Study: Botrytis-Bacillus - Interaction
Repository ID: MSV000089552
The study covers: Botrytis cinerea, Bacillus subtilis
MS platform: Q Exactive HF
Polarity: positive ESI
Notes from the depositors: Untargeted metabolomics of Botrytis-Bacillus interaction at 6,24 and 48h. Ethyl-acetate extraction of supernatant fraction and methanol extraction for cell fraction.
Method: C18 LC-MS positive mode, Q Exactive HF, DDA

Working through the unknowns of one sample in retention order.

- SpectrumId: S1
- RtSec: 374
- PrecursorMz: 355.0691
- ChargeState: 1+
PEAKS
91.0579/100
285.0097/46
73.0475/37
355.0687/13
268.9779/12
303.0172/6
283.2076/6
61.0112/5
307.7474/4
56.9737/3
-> Reads as siloxane background ion.

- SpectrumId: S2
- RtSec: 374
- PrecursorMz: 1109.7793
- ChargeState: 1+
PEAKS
86.0970/100 C5H12N+
199.1806/27 C11H23N2O+
227.1755/26 C12H23N2O2+
352.2485/22 C20H34NO4+
84.0450/21 C4H6NO+
201.1235/20 C9H17N2O3+
370.2587/18 C20H36NO5+
685.4497/17
102.0554/15 C4H8NO2+
328.1869/14 C15H26N3O5+
441.2707/14
483.3429/12
229.1183/12 C10H17N2O4+
465.3320/9
596.4271/9
342.2036/8
185.1650/8 C10H21N2O+
245.1863/7 C12H25N2O3+
130.0501/7 C5H8NO3+
240.2318/6
154.1591/5 C10H20N+
183.1130/5 C9H15N2O2+
213.1599/5 C11H21N2O2+
395.2663/5
170.1175/5 C9H16NO2+
283.2029/5 C15H27N2O3+
132.1020/5 C6H14NO2+
578.4174/5
324.2539/5 C19H34NO3+
1036.6918/4 C53H94N7O13+ (C4H11N lost)
554.3549/4
296.1976/4 C15H26N3O3+
342.2646/4
255.1708/4
215.1030/4
360.2124/4
-> Ion C57H105N8O13+, likely [M+NH4]+ of C57H101N7O13; structure open. Class: Peptidomimetics.

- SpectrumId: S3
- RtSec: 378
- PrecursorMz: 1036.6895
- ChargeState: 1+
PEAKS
86.0970/100 C5H12N+
199.1805/23 C11H23N2O+
227.1755/21 C12H23N2O2+
84.0449/18 C4H6NO+
201.1234/18 C9H17N2O3+
370.2586/16
352.2482/16 C20H34NO4+
102.0554/15 C4H8NO2+
328.1870/13 C15H26N3O5+
441.2705/12
72.0814/11 C4H10N+
483.3434/11 C26H47N2O6+
229.1183/11 C10H17N2O4+
685.4498/8
465.3327/8 C26H45N2O5+
185.1648/7 C10H21N2O+
342.2030/7 C16H28N3O5+
596.4276/6
183.1129/5 C9H15N2O2+
245.1857/5 C12H25N2O3+
154.1590/5 C10H20N+
240.2317/5
130.0500/5 C5H8NO3+
395.2647/5 C19H39O8+
283.2025/5 C15H27N2O3+
213.1598/4 C11H21N2O2+
132.1023/4 C6H14NO2+
170.1178/4 C9H16NO2+
324.2529/4
217.9913/4
215.1029/4
296.1982/4
342.2618/3
455.2865/3
360.2126/3
578.4168/3
-> Ion C53H94N7O13+, likely [M+H]+ of C53H93N7O13; structure open.
Possible structures for C53H93N7O13 [M+H]+ (probability): Surfactin C, CC(C)CCCCCCCCCC1CC(O)=NC(CCC(=O)O)C(O)=NC(CC(C)C)C(O)=NC(CC(C)C)C(O)=NC(C(C)C)C(O)=NC(CC(=O)O)C(O)=NC(CC(C)C)C(O)=NC(CC(C)C)C(=O)O1 30%; CCCCCCCCCCCCC1CC(=O)NC(CCC(=O)O)C(=O)NC(CC(C)C)C(=O)NC(CC(C)C)C(=O)NC(C(C)C)C(=O)NC(CC(=O)O)C(=O)NC(CC(C)C)C(=O)NC(CC(C)C)C(=O)O1 15%; CC(C)CCCCCCCCCCC1OC(=O)C(CC(C)C)NC(=O)C(CC(C)C)NC(=O)C(CC(=O)O)NC(=O)C(C(C)C)NC(=O)C(CC(C)C)NC(=O)C(CC(C)C)NC(=O)C(CCC(=O)O)NC1=O 7%; CCC(C)CCCCCCCCC1CC(O)=NC(CCC(=O)O)C(O)=NC(CC(C)C)C(O)=NC(CC(C)C)C(O)=NC(C(C)C)C(O)=NC(CC(=O)O)C(O)=NC(CC(C)C)C(O)=NC(CC(C)C)C(=O)O1 6%; CCC(C)CCCCCCCCC1CC(=O)NC(CCC(=O)O)C(=O)NC(CC(C)C)C(=O)NC(CC(C)C)C(=O)NC(C(C)C)C(=O)NC(CC(=O)O)C(=O)NC(CC(C)C)C(=O)NC(C(C)CC)C(=O)O1 5%; not listed 37%

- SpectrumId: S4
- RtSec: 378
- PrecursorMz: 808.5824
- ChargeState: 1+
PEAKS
146.9819/100 C2H5NaO4P+
86.0969/44 C5H12N+
625.5150/38
603.5350/14
95.0859/11 C7H11+
67.0549/9 C5H7+
69.0705/9 C5H9+
83.0861/8 C6H11+
749.5082/7 C41H75NaO8P+ (C3H9N lost)
121.1011/7 C9H13+
109.1014/6 C8H13+
467.2547/6 C23H41NaO6P+
97.1017/6 C7H13+
135.1171/6 C10H15+
81.0703/6 C6H9+
303.3405/5
71.0734/5
93.0702/4 C7H9+
107.0857/4
494.0138/4
79.0548/4
278.8556/3
163.0155/3
676.9957/3
435.1003/3
152.1992/3
57.8985/3
91.8708/3
113.9794/3
-> Tentative composition C44H84NNaO8P+.

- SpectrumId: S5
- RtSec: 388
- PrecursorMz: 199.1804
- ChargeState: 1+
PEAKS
74.0970/100 C4H12N+ (C7H11NO lost)
100.0760/26 C5H10NO+ (C6H13N lost)
199.1802/26 C11H23N2O+ (precursor)
71.8110/5
92.3633/5
99.8160/4
190.5576/4
60.5744/4
150.4388/4
110.3666/4
-> Ion C11H23N2O+, likely [M+H]+ of C11H22N2O; structure open.
Possible structures for C11H22N2O [M+H]+ (probability): 3-cyclohexyl-1,1-diethylurea, CCN(CC)C(=O)NC1CCCCC1 22%; not listed 78%

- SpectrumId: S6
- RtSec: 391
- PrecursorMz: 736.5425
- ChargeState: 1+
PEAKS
74.0970/100 C4H12N+
57.0706/13 C4H9+
495.2661/11 C35H36NaO+
439.2037/6 C31H28NaO+
551.3276/6
383.1413/4 C27H20NaO+
607.3906/3
327.0780/3
-> Tentative composition C51H71NNaO+. A better scan would help confirm this.

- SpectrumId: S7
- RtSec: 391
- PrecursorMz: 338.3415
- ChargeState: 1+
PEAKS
69.0705/100 C5H9+
83.0861/98 C6H11+
57.0706/82 C4H9+
97.1016/77 C7H13+
71.0861/52 C5H11+
95.0859/49 C7H11+
81.0704/44 C6H9+
338.3413/39 C22H44NO+ (precursor)
55.0549/38 C4H7+
121.1013/36 C9H13+
109.1015/35 C8H13+
111.1170/35 C8H15+
135.1169/34 C10H15+
85.1017/27 C6H13+
100.0761/27 C5H10NO+
97.0652/27 C6H9O+
114.0916/27 C6H12NO+
149.1328/24 C11H17+ (C11H27NO lost)
111.0807/24 C7H11O+
107.0858/22 C8H11+
321.3151/22 C22H41O+ (NH3 lost)
303.3051/22 C22H39+ (H2O + NH3 lost)
67.0550/21 C5H7+
125.0961/17 C8H13O+
93.0703/16 C7H9+
128.1067/15 C7H14NO+
123.1173/14 C9H15+
163.1479/13 C12H19+ (C10H25NO lost)
86.0606/12 C4H8NO+
142.1227/10 C8H16NO+ (C14H28 lost)
139.1117/10 C9H15O+ (C13H29N lost)
125.1326/8 C9H17+
153.1275/8 C10H17O+ (C12H27N lost)
79.0548/7 C6H7+
177.1638/7 C13H21+ (C9H23NO lost)
137.1328/7 C10H17+
-> Ion C22H44NO+, likely [M+H]+ of C22H43NO; structure open.

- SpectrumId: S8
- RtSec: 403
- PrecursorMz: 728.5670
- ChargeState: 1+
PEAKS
276.2684/100 C19H34N+
81.0703/11 C6H9+
303.3413/10
259.2421/10 C19H31+
56.0502/10 C3H6N+
69.0705/9 C5H9+
133.1012/9 C10H13+
96.0810/8 C6H10N+
95.0856/8 C7H11+
79.0547/7 C6H7+
83.0858/7 C6H11+
108.0813/7 C7H10N+
303.3099/7
93.0706/7 C7H9+
402.3598/7 C23H48NO4+
111.9391/7
105.0700/6 C8H9+
249.2355/6
648.4620/6
121.1014/6 C9H13+
55.0553/6 C4H7+
-> Probably HexCer 35:2;O3, C41H77NO9, as [M+H]+.

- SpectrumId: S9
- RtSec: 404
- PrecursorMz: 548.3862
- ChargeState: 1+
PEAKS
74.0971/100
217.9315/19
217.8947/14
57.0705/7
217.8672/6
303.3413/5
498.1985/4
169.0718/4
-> Small ions: 74.0971 C4H12N+, 57.0705 C4H9+. No confident formula. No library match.

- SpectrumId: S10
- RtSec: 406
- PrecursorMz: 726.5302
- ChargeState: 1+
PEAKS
74.0970/100
119.0859/68 C9H11+
57.0705/17 C4H9+
224.3230/12
229.7022/7
55.6104/6
69.7086/5
54.1518/5
-> Tentative composition C37H77NO10P+. Another ion of the same compound would help confirm this.

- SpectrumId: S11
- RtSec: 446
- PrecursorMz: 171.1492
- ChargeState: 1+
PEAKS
72.0450/100 C3H6NO+ (C6H13N lost)
89.0715/87 C3H9N2O+ (C6H10 lost)
171.1492/70 C9H19N2O+ (precursor)
100.1123/27 C6H14N+ (C3H5NO lost)
83.0858/25 C6H11+ (C3H8N2O lost)
55.0548/13 C4H7+ (C5H12N2O lost)
96.9189/7
118.1042/7
157.1379/7
153.0883/6
63.0197/6
-> Ion C9H19N2O+, likely [M+H]+ of C9H18N2O; structure open.
Possible structures for C9H18N2O [M+H]+ (probability): 3-Cyclohexyl-1,1-dimethylurea, CN(C)C(=O)NC1CCCCC1 27%; not listed 73%

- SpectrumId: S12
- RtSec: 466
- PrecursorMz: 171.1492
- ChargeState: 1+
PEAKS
89.0714/100 C3H9N2O+ (C6H10 lost)
72.0450/79 C3H6NO+ (C6H13N lost)
171.1494/74 C9H19N2O+ (precursor)
83.0863/27 C6H11+ (C3H8N2O lost)
100.1126/17 C6H14N+ (C3H5NO lost)
55.0551/12 C4H7+ (C5H12N2O lost)
83.0908/5
-> Ion C9H19N2O+, likely [M+H]+ of C9H18N2O; structure open.
Possible structures for C9H18N2O [M+H]+ (probability): 3-Cyclohexyl-1,1-dimethylurea, CN(C)C(=O)NC1CCCCC1 28%; not listed 72%

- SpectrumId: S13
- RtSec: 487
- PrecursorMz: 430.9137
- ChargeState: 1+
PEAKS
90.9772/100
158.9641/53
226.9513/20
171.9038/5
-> Likely salt cluster ion: C6H6O12Na7+.

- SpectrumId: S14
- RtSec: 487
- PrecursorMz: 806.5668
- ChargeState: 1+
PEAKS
146.9818/100 C2H5NaO4P+
623.5040/56
86.0969/31 C5H12N+
207.9978/18 C3H8NNaO6P+
601.5151/14
303.3155/13
67.0547/12 C5H7+
81.0705/11 C6H9+
95.0860/10 C7H11+
120.9663/9
121.1022/8 C9H13+
747.4818/7
425.3679/6
329.3500/6
778.7075/6
143.0006/5
57.0098/5
-> Tentative composition C44H82NNaO8P+.

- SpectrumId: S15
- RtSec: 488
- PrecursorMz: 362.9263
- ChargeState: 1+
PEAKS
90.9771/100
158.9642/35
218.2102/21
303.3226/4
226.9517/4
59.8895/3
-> Likely salt cluster ion: C5H5O10Na6+.

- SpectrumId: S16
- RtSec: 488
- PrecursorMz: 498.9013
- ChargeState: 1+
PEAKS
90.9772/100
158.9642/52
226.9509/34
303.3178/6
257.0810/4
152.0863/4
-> Likely salt cluster ion: C7H3O10F6Na6+.
